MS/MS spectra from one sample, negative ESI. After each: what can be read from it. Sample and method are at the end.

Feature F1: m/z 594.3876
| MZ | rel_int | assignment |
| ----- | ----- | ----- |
| 72.0452 | 2 |  |
| 88.0404 | 4 | C3H6NO2- |
| 112.0407 | 2 |  |
| 115.0877 | 1 |  |
| 129.0670 | 7 | C5H9N2O2- |
| 137.0719 | 1 |  |
| 154.0986 | 2 |  |
| 155.0827 | 1 |  |
| 167.1192 | 2 | C9H15N2O- |
| 193.1348 | 9 | C11H17N2O- |
| 210.1615 | 6 | C11H20N3O- |
| 228.1719 | 9 | C11H22N3O2- |
| 257.1257 | 1 |  |
| 267.1468 | 2 |  |
| 267.1829 | 5 | C13H23N4O2- |
| 285.1572 | 10 | C12H21N4O4- |
| 285.1939 | 6 | C13H25N4O3- |
| 299.1735 | 2 |  |
| 320.2355 | 2 |  |
| 323.2092 | 9 | C16H27N4O3- |
| 341.2197 | 58 | C16H29N4O4- |
| 355.2352 | 1 |  |
| 396.2256 | 13 | C18H30N5O5- |
| 410.2411 | 4 | C19H32N5O5- |
| 427.2924 | 2 |  |
| 452.2527 | 2 |  |
| 466.2656 | 1 |  |
| 469.3400 | 12 | C24H45N4O5- |
| 594.3882 | 100 | C30H52N5O7- precursor |
Tentatively CCCCCCC(C)C1OC(=O)CNC(=O)C(C)NC(=O)C(CC(C)C)NC(=O)C(C(C)C)NC(=O)CNC(=O)C1C or a related isomer (C30H53N5O7, [M-H]-). Likely class: Peptidomimetics. (p = 0.51).
Possible structures for C30H53N5O7 [M-H]- (probability): emericellamide C, CCCCCCCC1OC(=O)C(C)NC(=O)C(C)NC(=O)C(CC(C)C)NC(=O)C(C(C)C)NC(=O)CNC(=O)C1C: 30%; CCCCCCC(C)C1OC(=O)CNC(=O)C(C)NC(=O)C(CC(C)C)NC(=O)C(C(C)C)NC(=O)CNC(=O)C1C: 7%; emericellamide D, CCCCCCC(C)C1CC(=O)NCC(=O)NC(C(C)C)C(=O)NC(CC(C)C)C(=O)NC(C)C(=O)NC(C)C(=O)O1: 6%; CCCCCC(C)C1OC(=O)C(C)NC(=O)C(C)NC(=O)C(CC(C)C)NC(=O)C(C(C)C)NC(=O)CNC(=O)C1C (in silico): 3%; other: 54%

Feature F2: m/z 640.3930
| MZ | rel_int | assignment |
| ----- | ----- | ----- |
| 594.3876 | 78 | C30H52N5O7- (loss of CH2O2) |
| 595.3906 | 27 |  |
| 596.3932 | 5 |  |
| 597.3958 | 1 |  |
| 630.3644 | 20 |  |
| 631.3674 | 7 |  |
| 632.3618 | 7 |  |
| 633.3646 | 2 |  |
| 640.3931 | 100 | C31H54N5O9- precursor |
Ion formula probably C31H54N5O9-. (p = 0.69).

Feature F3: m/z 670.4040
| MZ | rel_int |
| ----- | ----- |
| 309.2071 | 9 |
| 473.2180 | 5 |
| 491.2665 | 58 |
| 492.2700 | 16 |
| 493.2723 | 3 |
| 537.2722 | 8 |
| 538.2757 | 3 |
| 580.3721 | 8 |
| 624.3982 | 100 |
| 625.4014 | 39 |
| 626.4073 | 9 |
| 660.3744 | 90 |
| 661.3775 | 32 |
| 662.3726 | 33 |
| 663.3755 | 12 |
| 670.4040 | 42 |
Composition C32H56N5O10-; not identified further. This scan alone may not settle the call.

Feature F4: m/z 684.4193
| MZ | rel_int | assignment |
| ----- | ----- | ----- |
| 210.1615 | 32 | C11H20N3O- |
| 228.1721 | 33 | C11H22N3O2- |
| 341.2196 | 80 | C16H29N4O4- |
| 469.3398 | 49 |  |
| 594.3876 | 100 | C30H52N5O7- (loss of C3H6O3) |
Ion formula probably C33H58N5O10-. (p = 0.66).

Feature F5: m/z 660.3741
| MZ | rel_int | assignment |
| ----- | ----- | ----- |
| 61.9880 | 6 |  |
| 129.0671 | 10 | C5H9N2O2- |
| 151.0878 | 14 | C8H11N2O- |
| 168.1144 | 8 | C8H14N3O- |
| 186.1256 | 6 | C8H16N3O2- |
| 281.1621 | 46 | C13H21N4O3- |
| 299.1728 | 64 | C13H23N4O4- |
| 368.1941 | 13 | C16H26N5O5- |
| 455.3242 | 19 | C23H43N4O5- |
| 580.3724 | 95 |  |
| 624.3986 | 54 | C31H54N5O8- (loss of HCl) |
| 660.3759 | 100 | C31H55ClN5O8- precursor |
C31H55ClN5O8-; most likely C31H55N5O8 as [M+Cl]-. No structure assigned. (p = 0.83).

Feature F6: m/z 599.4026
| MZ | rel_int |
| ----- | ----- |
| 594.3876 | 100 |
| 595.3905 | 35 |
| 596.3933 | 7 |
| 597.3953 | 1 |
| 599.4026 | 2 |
Composition C30H55N4O8-; not identified further. This scan alone may not settle the call. Much of the strong signal is not assigned to this ion.

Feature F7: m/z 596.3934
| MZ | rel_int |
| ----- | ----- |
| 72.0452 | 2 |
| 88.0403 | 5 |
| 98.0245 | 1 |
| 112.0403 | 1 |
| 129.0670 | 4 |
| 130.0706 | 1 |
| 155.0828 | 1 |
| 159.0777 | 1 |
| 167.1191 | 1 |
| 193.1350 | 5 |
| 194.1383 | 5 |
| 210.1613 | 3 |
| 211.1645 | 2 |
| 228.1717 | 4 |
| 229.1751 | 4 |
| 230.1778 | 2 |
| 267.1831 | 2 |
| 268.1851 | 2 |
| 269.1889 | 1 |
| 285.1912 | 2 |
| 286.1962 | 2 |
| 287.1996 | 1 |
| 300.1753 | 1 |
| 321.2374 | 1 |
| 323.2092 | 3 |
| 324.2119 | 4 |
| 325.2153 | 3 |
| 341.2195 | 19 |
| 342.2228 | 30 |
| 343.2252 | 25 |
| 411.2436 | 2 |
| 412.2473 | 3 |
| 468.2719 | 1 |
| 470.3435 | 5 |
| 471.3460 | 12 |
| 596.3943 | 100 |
Composition C30H52N5O7-; not identified further. The selected precursor is its M+2 isotope peak.

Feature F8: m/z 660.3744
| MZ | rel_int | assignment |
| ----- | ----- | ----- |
| 61.9881 | 5 |  |
| 88.0403 | 5 | C3H6NO2- |
| 129.0670 | 8 | C5H9N2O2- |
| 151.0877 | 12 | C8H11N2O- |
| 168.1144 | 7 | C8H14N3O- |
| 186.1248 | 5 | C8H16N3O2- |
| 225.1360 | 5 | C10H17N4O2- |
| 243.1466 | 4 | C10H19N4O3- |
| 281.1621 | 40 | C13H21N4O3- |
| 299.1727 | 58 | C13H23N4O4- |
| 313.1879 | 3 |  |
| 368.1940 | 13 | C16H26N5O5- |
| 424.2216 | 5 |  |
| 455.3243 | 16 | C23H43N4O5- |
| 580.3725 | 96 |  |
| 624.3989 | 56 | C31H54N5O8- (loss of HCl) |
| 660.3760 | 100 | C31H55ClN5O8- precursor |
C31H55ClN5O8-; most likely C31H55N5O8 as [M+Cl]-. No structure assigned. (p = 0.83).

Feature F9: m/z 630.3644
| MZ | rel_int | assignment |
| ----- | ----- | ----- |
| 72.0453 | 8 | C3H6NO- |
| 73.0405 | 6 | C2H5N2O- |
| 88.0403 | 12 | C3H6NO2- |
| 112.0405 | 5 | C5H6NO2- |
| 115.0877 | 8 | C5H11N2O- |
| 129.0670 | 11 | C5H9N2O2- |
| 129.1034 | 8 | C6H13N2O- |
| 154.0986 | 7 | C7H12N3O- |
| 193.1348 | 19 | C11H17N2O- |
| 210.1615 | 27 | C11H20N3O- |
| 228.1720 | 25 | C11H22N3O2- |
| 267.1826 | 13 | C13H23N4O2- |
| 285.1569 | 13 | C12H21N4O4- |
| 285.1935 | 5 | C13H25N4O3- |
| 323.2093 | 4 | C16H27N4O3- |
| 341.2196 | 44 | C16H29N4O4- |
| 396.2256 | 17 | C18H30N5O5- |
| 410.2410 | 4 | C19H32N5O5- |
| 452.2516 | 5 | C21H34N5O6- |
| 469.3401 | 24 | C24H45N4O5- |
| 594.3881 | 100 | C30H52N5O7- (loss of HCl) |
| 630.3646 | 9 | C30H53ClN5O7- precursor |
Ion formula probably C30H53ClN5O7-. (p = 0.71).
Possible structures for C30H53N5O7 [M+Cl]- (probability): emericellamide C, CCCCCCCC1OC(=O)C(C)NC(=O)C(C)NC(=O)C(CC(C)C)NC(=O)C(C(C)C)NC(=O)CNC(=O)C1C: 9%; emericellamide D, CCCCCCC(C)C1CC(=O)NCC(=O)NC(C(C)C)C(=O)NC(CC(C)C)C(=O)NC(C)C(=O)NC(C)C(=O)O1: 4%; CCCCCCCC1OC(=O)C(CC(C)C)NC(=O)C(C(C)C)NC(=O)C(C)NC(=O)C(C)NC(=O)CNC(=O)C1C: 4%; other: 83%

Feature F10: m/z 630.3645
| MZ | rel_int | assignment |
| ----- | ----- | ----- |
| 129.0671 | 6 | C5H9N2O2- |
| 193.1348 | 8 | C11H17N2O- |
| 228.1720 | 7 | C11H22N3O2- |
| 285.1567 | 13 | C12H21N4O4- |
| 285.1934 | 6 | C13H25N4O3- |
| 323.2092 | 13 | C16H27N4O3- |
| 341.2196 | 41 | C16H29N4O4- |
| 396.2254 | 21 | C18H30N5O5- |
| 452.2527 | 5 |  |
| 469.3400 | 11 | C24H45N4O5- |
| 594.3881 | 80 | C30H52N5O7- (loss of HCl) |
| 630.3644 | 100 | C30H53ClN5O7- precursor |
C30H53ClN5O7-; most likely C30H53N5O7 as [M+Cl]-. No structure assigned. (p = 0.71).
Possible structures for C30H53N5O7 [M+Cl]- (probability): emericellamide C, CCCCCCCC1OC(=O)C(C)NC(=O)C(C)NC(=O)C(CC(C)C)NC(=O)C(C(C)C)NC(=O)CNC(=O)C1C: 9%; emericellamide D, CCCCCCC(C)C1CC(=O)NCC(=O)NC(C(C)C)C(=O)NC(CC(C)C)C(=O)NC(C)C(=O)NC(C)C(=O)O1: 4%; CCCCCCCC1OC(=O)C(CC(C)C)NC(=O)C(C(C)C)NC(=O)C(C)NC(=O)C(C)NC(=O)CNC(=O)C1C: 4%; other: 83%

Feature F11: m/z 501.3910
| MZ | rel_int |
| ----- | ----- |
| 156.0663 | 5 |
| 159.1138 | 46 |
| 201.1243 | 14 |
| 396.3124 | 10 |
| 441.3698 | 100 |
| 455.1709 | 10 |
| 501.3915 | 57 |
Ranked ion formulas (unconfirmed): C27H53N2O6- (score 0.89, explains 89%). If C27H53N2O6-: fragments: 441.3698 C25H49N2O4-, 396.3124 C23H42NO4-, 201.1243 C9H17N2O3-, 159.1138 C7H15N2O2-, 156.0663 C7H10NO3-. Neutral losses: C2H4O2 to 441.3698.

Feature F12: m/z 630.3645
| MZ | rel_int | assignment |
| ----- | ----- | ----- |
| 295.1778 | 11 | C14H23N4O3- |
| 313.1886 | 26 | C14H25N4O4- |
| 327.2042 | 7 | C15H27N4O4- |
| 469.3398 | 12 | C24H45N4O5- |
| 594.3880 | 74 | C30H52N5O7- (loss of HCl) |
| 630.3647 | 100 | C30H53ClN5O7- precursor |
Ion formula probably C30H53ClN5O7-. (p = 0.78).
Possible structures for C30H53N5O7 [M+Cl]- (probability): CCCCCCCC1OC(=O)C(CC(C)C)NC(=O)C(C(C)C)NC(=O)C(C)NC(=O)C(C)NC(=O)CNC(=O)C1C: 5%; emericellamide D, CCCCCCC(C)C1CC(=O)NCC(=O)NC(C(C)C)C(=O)NC(CC(C)C)C(=O)NC(C)C(=O)NC(C)C(=O)O1: 4%; CCCCCCCCCC1OC(=O)C(C)NC(=O)C(C)NC(=O)C(CC(C)C)NC(=O)C(C(C)C)NC(=O)CNC1=O (in silico): 3%; other: 88%

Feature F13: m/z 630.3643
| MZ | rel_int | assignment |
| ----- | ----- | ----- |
| 72.0453 | 7 | C3H6NO- |
| 73.0405 | 7 | C2H5N2O- |
| 88.0404 | 13 | C3H6NO2- |
| 115.0878 | 8 | C5H11N2O- |
| 129.0670 | 14 | C5H9N2O2- |
| 129.1034 | 10 | C6H13N2O- |
| 154.0989 | 7 | C7H12N3O- |
| 193.1348 | 22 | C11H17N2O- |
| 210.1614 | 29 | C11H20N3O- |
| 228.1718 | 27 | C11H22N3O2- |
| 267.1825 | 14 |  |
| 285.1570 | 16 | C12H21N4O4- |
| 341.2196 | 52 | C16H29N4O4- |
| 396.2252 | 20 | C18H30N5O5- |
| 469.3400 | 24 | C24H45N4O5- |
| 594.3880 | 100 | C30H52N5O7- (loss of HCl) |
| 630.3647 | 8 | C30H53ClN5O7- precursor |
Ion formula probably C30H53ClN5O7-. (p = 0.71).
Possible structures for C30H53N5O7 [M+Cl]- (probability): emericellamide C, CCCCCCCC1OC(=O)C(C)NC(=O)C(C)NC(=O)C(CC(C)C)NC(=O)C(C(C)C)NC(=O)CNC(=O)C1C: 9%; emericellamide D, CCCCCCC(C)C1CC(=O)NCC(=O)NC(C(C)C)C(=O)NC(CC(C)C)C(=O)NC(C)C(=O)NC(C)C(=O)O1: 4%; CCCCCCCC1OC(=O)C(CC(C)C)NC(=O)C(C(C)C)NC(=O)C(C)NC(=O)C(C)NC(=O)CNC(=O)C1C: 4%; other: 83%

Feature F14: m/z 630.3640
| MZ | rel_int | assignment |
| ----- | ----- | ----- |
| 313.1884 | 27 | C14H25N4O4- |
| 363.2020 | 27 |  |
| 594.3882 | 70 | C30H52N5O7- (loss of HCl) |
| 630.3665 | 100 | C30H53ClN5O7- precursor |
Ion formula probably C30H53ClN5O7-. This scan alone may not settle the call. (p = 0.69).

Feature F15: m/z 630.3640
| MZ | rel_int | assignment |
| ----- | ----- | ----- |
| 129.0670 | 5 | C5H9N2O2- |
| 193.1346 | 8 | C11H17N2O- |
| 210.1612 | 4 | C11H20N3O- |
| 228.1718 | 6 | C11H22N3O2- |
| 285.1570 | 9 | C12H21N4O4- |
| 285.1935 | 5 | C13H25N4O3- |
| 323.2091 | 9 | C16H27N4O3- |
| 341.2196 | 41 | C16H29N4O4- |
| 396.2255 | 14 | C18H30N5O5- |
| 452.2530 | 3 |  |
| 469.3401 | 14 | C24H45N4O5- |
| 594.3877 | 73 | C30H52N5O7- (loss of HCl) |
| 630.3642 | 100 | C30H53ClN5O7- precursor |
C30H53ClN5O7-; most likely C30H53N5O7 as [M+Cl]-. No structure assigned. (p = 0.71).
Possible structures for C30H53N5O7 [M+Cl]- (probability): emericellamide C, CCCCCCCC1OC(=O)C(C)NC(=O)C(C)NC(=O)C(CC(C)C)NC(=O)C(C(C)C)NC(=O)CNC(=O)C1C: 9%; emericellamide D, CCCCCCC(C)C1CC(=O)NCC(=O)NC(C(C)C)C(=O)NC(CC(C)C)C(=O)NC(C)C(=O)NC(C)C(=O)O1: 4%; CCCCCCCC1OC(=O)C(CC(C)C)NC(=O)C(C(C)C)NC(=O)C(C)NC(=O)C(C)NC(=O)CNC(=O)C1C: 4%; other: 83%

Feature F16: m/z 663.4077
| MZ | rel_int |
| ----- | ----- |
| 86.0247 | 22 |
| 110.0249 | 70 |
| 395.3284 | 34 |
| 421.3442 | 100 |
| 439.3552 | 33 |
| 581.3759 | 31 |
By mass alone: 110.0249 C5H4NO2-, 86.0247 C3H4NO2-.
